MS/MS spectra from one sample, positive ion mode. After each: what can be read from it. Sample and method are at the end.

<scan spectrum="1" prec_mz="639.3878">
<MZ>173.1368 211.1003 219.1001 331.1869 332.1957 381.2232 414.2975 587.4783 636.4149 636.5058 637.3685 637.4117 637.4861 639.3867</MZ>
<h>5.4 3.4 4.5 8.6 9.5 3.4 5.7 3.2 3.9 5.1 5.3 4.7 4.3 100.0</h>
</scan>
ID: Tentative composition C36H56NaO8+. Elutes at 622 s.

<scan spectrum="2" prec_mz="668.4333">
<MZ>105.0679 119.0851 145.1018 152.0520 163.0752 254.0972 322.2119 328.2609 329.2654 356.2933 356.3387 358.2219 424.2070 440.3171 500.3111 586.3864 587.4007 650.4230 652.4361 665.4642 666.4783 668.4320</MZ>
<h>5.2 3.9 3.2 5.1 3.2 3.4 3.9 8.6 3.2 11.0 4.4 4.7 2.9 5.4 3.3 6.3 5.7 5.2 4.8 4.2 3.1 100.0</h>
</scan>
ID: Neutral losses: H2O to 650.4230. By mass alone: 145.1018 C11H13+, 119.0851 C9H11+. Elutes at 632 s.

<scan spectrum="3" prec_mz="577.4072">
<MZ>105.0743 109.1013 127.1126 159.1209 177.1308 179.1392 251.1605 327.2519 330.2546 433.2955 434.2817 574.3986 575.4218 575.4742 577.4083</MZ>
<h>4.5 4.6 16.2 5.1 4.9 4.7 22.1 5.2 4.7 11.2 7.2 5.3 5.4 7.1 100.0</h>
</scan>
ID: By mass alone: 127.1126 C8H15O+, 109.1013 C8H13+. Elutes at 662 s.

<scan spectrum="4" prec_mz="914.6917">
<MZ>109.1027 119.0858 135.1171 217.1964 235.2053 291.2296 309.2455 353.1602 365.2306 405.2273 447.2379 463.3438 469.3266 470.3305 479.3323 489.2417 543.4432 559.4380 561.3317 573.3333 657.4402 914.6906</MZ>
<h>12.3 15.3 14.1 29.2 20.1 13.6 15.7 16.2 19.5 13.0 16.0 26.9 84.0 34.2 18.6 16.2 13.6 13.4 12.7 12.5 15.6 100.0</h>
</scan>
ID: By mass alone: 135.1171 C10H15+, 119.0858 C9H11+. Elutes at 664 s.

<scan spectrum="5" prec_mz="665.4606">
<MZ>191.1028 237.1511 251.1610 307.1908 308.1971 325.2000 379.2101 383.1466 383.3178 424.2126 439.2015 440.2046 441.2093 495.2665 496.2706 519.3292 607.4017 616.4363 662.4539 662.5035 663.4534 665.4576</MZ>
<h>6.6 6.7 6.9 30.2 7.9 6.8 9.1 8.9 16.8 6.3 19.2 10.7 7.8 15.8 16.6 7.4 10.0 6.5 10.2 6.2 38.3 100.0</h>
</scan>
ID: Tentative composition C42H64O4P+. What was isolated is the M+2 isotope of that ion. Elutes at 669 s.

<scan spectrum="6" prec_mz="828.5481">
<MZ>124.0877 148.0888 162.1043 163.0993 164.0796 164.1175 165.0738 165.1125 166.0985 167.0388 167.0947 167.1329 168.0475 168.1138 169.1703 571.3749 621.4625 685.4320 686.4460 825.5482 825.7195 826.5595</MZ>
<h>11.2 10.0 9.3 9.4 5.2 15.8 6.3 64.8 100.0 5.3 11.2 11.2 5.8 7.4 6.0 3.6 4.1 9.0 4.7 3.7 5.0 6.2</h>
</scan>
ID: By mass alone: 169.1703 C10H21N2+, 164.1175 C9H14N3+. Elutes at 674 s.

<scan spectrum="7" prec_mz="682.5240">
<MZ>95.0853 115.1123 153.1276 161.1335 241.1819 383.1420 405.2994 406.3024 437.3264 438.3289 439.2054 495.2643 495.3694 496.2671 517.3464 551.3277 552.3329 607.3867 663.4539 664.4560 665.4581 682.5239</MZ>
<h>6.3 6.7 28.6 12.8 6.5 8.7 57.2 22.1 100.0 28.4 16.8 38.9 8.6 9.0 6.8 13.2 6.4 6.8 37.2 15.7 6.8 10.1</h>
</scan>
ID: By mass alone: 161.1335 C12H17+, 115.1123 C7H15O+, 95.0853 C7H11+. Elutes at 701 s.

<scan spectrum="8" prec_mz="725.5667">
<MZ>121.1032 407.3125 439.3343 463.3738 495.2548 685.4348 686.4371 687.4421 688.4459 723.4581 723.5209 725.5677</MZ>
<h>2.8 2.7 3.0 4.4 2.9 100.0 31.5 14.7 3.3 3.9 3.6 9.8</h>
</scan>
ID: Composition C41H77N2O8+; not identified further. This ion alone may not settle the call. Much of the strong signal is not assigned to this ion. Elutes at 718 s.

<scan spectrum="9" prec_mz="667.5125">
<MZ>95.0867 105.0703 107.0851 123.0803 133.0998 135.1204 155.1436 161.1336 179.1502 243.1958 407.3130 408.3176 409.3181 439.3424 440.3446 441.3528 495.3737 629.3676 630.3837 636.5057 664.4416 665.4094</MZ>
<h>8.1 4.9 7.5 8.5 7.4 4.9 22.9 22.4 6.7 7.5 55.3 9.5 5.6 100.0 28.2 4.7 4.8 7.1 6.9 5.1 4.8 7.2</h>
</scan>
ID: Tentative composition C39H71O8+. This ion alone may not settle the call. (p = 0.77). Elutes at 719 s.
Peak formulas, by exact mass: 439.3424: C26H47O5+; 407.3130: C25H43O4+; 243.1958: C14H27O3+; 155.1436: C10H19O+; 123.0803: C8H11O+; 107.0851: C8H11+; 105.0703: C8H9+

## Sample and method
Sample origin: Cyanobacteria
MS platform: maXis
Title: Cyanobacteria Plate 32 33 34
Keywords: cyanobacterial extracts
